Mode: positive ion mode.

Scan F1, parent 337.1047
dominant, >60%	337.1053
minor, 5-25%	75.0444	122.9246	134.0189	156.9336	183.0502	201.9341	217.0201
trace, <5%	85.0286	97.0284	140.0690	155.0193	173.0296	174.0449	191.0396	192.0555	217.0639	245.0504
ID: Small ions: 85.0286 C4H5O2+, 75.0444 C3H7O2+. RT 0.3 min.

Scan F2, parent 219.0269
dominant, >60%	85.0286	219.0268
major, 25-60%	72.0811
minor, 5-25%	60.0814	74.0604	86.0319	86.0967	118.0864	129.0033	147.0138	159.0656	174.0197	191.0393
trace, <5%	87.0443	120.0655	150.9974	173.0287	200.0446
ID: Best ion formula, uncertain: C6H12KO6+. This scan alone may not settle the call. RT 0.3 min.

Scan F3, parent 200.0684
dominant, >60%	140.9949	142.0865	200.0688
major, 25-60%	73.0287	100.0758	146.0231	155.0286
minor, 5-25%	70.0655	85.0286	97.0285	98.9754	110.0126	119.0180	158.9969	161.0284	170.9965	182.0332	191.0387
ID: Best ion formula, uncertain: C7H15KNO3+. This ion alone may not settle the call. RT 0.3 min.
Peaks: 70.0655 C4H8N+ loss of C3H7KO3; 73.0287 C3H5O2+ loss of C4H10KNO; 85.0286 C4H5O2+ loss of C3H10KNO; 97.0285 C5H5O2+ loss of C2H10KNO; 100.0758 C5H10NO+ loss of C2H5KO2; 140.9949 C4H6KO3+ loss of C3H9N; 142.0865 C7H12NO2+ loss of H3KO; 200.0688 C7H15KNO3+ precursor

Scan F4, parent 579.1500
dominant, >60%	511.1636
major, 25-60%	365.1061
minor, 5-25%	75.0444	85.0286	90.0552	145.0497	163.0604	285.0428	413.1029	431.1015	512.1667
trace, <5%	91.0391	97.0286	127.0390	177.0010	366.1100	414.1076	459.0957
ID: Small ions: 90.0552 C3H8NO2+, 85.0286 C4H5O2+, 75.0444 C3H7O2+. RT 0.3 min.

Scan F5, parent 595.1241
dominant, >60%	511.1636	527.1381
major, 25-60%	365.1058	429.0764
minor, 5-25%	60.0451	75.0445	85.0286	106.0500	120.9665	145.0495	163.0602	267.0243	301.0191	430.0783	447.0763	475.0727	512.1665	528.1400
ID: Small ions: 106.0500 C3H8NO3+, 85.0286 C4H5O2+, 75.0445 C3H7O2+, 60.0451 C2H6NO+. RT 0.3 min.

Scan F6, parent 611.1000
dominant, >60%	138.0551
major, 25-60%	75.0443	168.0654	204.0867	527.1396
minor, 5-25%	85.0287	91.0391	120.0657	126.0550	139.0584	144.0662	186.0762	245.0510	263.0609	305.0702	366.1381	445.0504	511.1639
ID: Small ions: 144.0662 C6H10NO3+, 120.0657 C4H10NO3+, 91.0391 C3H7O3+, 85.0287 C4H5O2+, 75.0443 C3H7O2+. RT 0.3 min.

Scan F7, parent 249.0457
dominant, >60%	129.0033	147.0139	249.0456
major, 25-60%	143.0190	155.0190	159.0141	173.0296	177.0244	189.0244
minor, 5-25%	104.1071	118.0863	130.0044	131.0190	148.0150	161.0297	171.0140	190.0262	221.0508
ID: Formula candidates: C6H9N4O7+ 0.13. Mass differences fit CO to 221.0508, C2H4O2 to 189.0244. RT 0.3 min.

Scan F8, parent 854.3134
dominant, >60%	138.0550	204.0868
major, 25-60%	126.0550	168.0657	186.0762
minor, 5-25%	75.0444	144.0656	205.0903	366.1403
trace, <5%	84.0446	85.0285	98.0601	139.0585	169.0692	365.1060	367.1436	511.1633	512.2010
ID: C32H56NO25+; most likely C32H55NO25 as [M+H]+. No structure assigned. Likely class: Organooxygen compounds. RT 0.3 min.
Peaks: 75.0444 C3H7O2+; 84.0446 C4H6NO+; 126.0550 C6H8NO2+; 138.0550 C7H8NO2+; 144.0656 C6H10NO3+; 168.0657 C8H10NO3+; 186.0762 C8H12NO4+; 204.0868 C8H14NO5+; 366.1403 C14H24NO10+
Structure candidates for C32H55NO25 [M+H]+, most likely first: 0.05 CC(=O)NC1C(OC2C(O)C(CO)OC(OC3C(CO)OC(O)C(O)C3O)C2O)OC(CO)C(OC2OC(C)C(O)C(O)C2O)C1OC1OC(CO)C(O)C(O)C1O; 0.05 Glycan LNFP III, CC(=O)NC1C(OC2C(O)C(CO)OC(OC3C(CO)OC(O)C(O)C3O)C2O)OC(CO)C(OC2OC(CO)C(O)C(O)C2O)C1OC1OC(C)C(O)C(O)C1O; 0.04 CC(=O)NC1C(OC2C(CO)OC(OC3C(CO)OC(O)C(O)C3O)C(O)C2O)OC(CO)C(OC2OC(CO)C(O)C(O)C2O)C1OC1OC(C)C(O)C(O)C1O; 0.04 Lacto-N-fucopentaose-2, CC(=O)NC1C(OC2C(O)C(CO)OC(OC(C(O)CO)C(O)C(O)C=O)C2O)OC(CO)C(OC2OC(C)C(O)C(O)C2O)C1OC1OC(CO)C(O)C(O)C1O; 0.82 not listed

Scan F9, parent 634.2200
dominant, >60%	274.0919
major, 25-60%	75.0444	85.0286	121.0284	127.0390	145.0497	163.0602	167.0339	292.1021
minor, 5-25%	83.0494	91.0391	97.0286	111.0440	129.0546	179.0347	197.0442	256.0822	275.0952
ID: C23H40NO19+; most likely C23H39NO19 as [M+H]+. No structure assigned. RT 0.4 min.
Peaks: 75.0444 C3H7O2+; 83.0494 C5H7O+; 85.0286 C4H5O2+; 91.0391 C3H7O3+; 97.0286 C5H5O2+; 111.0440 C6H7O2+; 121.0284 C7H5O2+; 127.0390 C6H7O3+; 129.0546 C6H9O3+; 145.0497 C6H9O4+; 163.0602 C6H11O5+; 167.0339 C8H7O4+; 179.0347 C9H7O4+; 197.0442 C9H9O5+; 256.0822 C11H14NO6+; 274.0919 C11H16NO7+; 292.1021 C11H18NO8+
Structure candidates for C23H39NO19 [M+H]+, most likely first: 0.30 Glycan 3'-Sialyllactose, CC(=O)NC1C(O)CC(OC2C(O)C(CO)OC(OC3C(CO)OC(O)C(O)C3O)C2O)(C(=O)O)OC1C(O)C(O)CO; 0.15 Glycan 6'-Sialyllactose, CC(=O)NC1C(O)CC(OCC2OC(OC3C(CO)OC(O)C(O)C3O)C(O)C(O)C2O)(C(=O)O)OC1C(O)C(O)CO; 0.09 3'-Sialyllactose, CC(=O)NC1C(O)CC(OC2C(O)C(CO)OC(OC(C(O)CO)C(O)C(O)C=O)C2O)(C(=O)O)OC1C(O)C(O)CO; 0.06 CC(=O)NC1C(O)CC(OCC2OC(OC(C(O)CO)C(O)C(O)C=O)C(O)C(O)C2O)(C(=O)O)OC1C(O)C(O)CO; 0.04 CC(=O)NC1C(O)CC(OC2C(O)C(CO)OC(OC3C(O)C(O)OC(CO)C3O)C2O)(C(=O)O)OC1C(O)C(O)CO; 0.36 not listed

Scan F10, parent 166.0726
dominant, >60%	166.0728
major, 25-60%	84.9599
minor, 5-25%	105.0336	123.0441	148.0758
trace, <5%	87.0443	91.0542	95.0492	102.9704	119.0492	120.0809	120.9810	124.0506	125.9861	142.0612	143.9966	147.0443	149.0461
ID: Best ion formula, uncertain: C6H8N5O+. This spectrum alone may not be enough to confirm it. RT 0.4 min.

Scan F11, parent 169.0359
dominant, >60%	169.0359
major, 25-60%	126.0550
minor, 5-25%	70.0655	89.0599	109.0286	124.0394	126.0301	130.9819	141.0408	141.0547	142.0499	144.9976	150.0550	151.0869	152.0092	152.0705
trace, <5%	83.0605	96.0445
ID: Best ion formula, uncertain: C5H5N4O3+. RT 0.4 min.

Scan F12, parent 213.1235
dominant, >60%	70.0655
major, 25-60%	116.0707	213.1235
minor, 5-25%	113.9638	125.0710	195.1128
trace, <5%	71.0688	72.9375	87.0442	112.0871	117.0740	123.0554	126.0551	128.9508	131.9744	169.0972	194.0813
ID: [M+H]+ of C10H16N2O3; probably Pro-Pro, O=C(O)C1CCCN1C(=O)C1CCCN1 or a near isomer. Likely class: Carboxylic acids and derivatives. RT 0.4 min.
Peaks: 70.0655 C4H8N+ loss of C6H9NO3; 116.0707 C5H10NO2+ loss of C5H7NO; 123.0554 C6H7N2O+ loss of C4H10O2; 125.0710 C6H9N2O+ loss of C4H8O2; 195.1128 C10H15N2O2+ loss of H2O; 213.1235 C10H17N2O3+ precursor
Structure candidates for C10H16N2O3 [M+H]+, most likely first: 0.72 Pro-Pro, O=C(O)C1CCCN1C(=O)C1CCCN1; 0.28 not listed

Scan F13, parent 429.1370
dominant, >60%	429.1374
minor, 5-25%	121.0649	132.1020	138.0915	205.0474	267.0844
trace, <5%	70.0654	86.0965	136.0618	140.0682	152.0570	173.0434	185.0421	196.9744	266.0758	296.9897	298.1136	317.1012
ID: Mass differences fit C6H10O5 to 267.0844. Small ions: 86.0965 C5H12N+, 70.0654 C4H8N+. Often a marker: 86.0965 (leucine or isoleucine immonium), 70.0654 (proline immonium); isomers are possible. RT 0.4 min.

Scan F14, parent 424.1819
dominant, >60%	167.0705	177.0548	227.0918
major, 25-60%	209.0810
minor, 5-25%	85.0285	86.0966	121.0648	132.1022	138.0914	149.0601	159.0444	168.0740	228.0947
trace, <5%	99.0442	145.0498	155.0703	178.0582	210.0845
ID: Tentatively COc1cc(C(O)C(CO)OC2OC(CO)C(O)C(O)C2O)cc(OC)c1O or a related isomer (C17H26O11, [M+NH4]+). RT 0.4 min.
Peaks: 85.0285 C4H5O2+; 121.0648 C8H9O+; 149.0601 C9H9O2+; 159.0444 C10H7O2+; 167.0705 C9H11O3+; 177.0548 C10H9O3+; 209.0810 C11H13O4+; 227.0918 C11H15O5+ loss of C6H15NO6
Structure candidates for C17H26O11 [M+NH4]+, most likely first: 0.15 COc1cc(C(O)C(O)CO)cc(OC)c1OC1OC(CO)C(O)C(O)C1O; 0.13 COc1cc(C(O)C(CO)OC2OC(CO)C(O)C(O)C2O)cc(OC)c1O; 0.12 COc1cc(C(OC2OC(CO)C(O)C(O)C2O)C(O)CO)cc(OC)c1O; 0.03 COc1cc(C(O)C(O)COC2OC(CO)C(O)C(O)C2O)cc(OC)c1O; 0.57 not listed

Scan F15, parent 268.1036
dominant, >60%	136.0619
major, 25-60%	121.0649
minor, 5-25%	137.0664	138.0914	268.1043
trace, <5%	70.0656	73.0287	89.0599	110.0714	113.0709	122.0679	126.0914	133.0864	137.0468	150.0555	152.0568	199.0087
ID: Tentatively Adenosine, Nc1ncnc2c1ncn2C1OC(CO)C(O)C1O or a related isomer (C10H13N5O4, [M+H]+). RT 0.4 min.
Peaks: 73.0287 C3H5O2+ loss of C7H9N5O2; 136.0619 C5H6N5+ loss of C5H8O4; 138.0914 C8H12NO+ loss of C2H2N4O3; 268.1043 C10H14N5O4+ precursor
Structure candidates for C10H13N5O4 [M+H]+, most likely first: 0.32 Adenosine, Nc1ncnc2c1ncn2C1OC(CO)C(O)C1O; 0.68 not listed

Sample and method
Species: Homo sapiens
Instrument: Q Exactive
Extract: ethanol-water (9:1)
Method: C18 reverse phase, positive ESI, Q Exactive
Material: feces
Time: day 14
MassIVE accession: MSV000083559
